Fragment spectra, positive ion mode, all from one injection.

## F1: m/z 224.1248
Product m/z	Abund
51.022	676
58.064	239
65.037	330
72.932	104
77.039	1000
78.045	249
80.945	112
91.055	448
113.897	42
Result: Tentative composition C12H18NO3+. This scan alone may not settle the call. Retention 15 s.
Annotated peaks: 51.022 C4H3+; 58.064 C3H8N+; 65.037 C5H5+; 77.039 C6H5+; 91.055 C7H7+

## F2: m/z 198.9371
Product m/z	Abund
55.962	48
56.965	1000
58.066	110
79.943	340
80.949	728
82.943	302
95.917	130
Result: Reads as inorganic or metal-containing ion. Retention 20 s.

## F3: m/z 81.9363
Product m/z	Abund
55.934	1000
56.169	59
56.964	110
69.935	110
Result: Reads as inorganic or metal-containing ion. Retention 3 s.

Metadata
Organism: Antarctic bacteria
Instrument: Agilent QTOF
Medium: YES
Study: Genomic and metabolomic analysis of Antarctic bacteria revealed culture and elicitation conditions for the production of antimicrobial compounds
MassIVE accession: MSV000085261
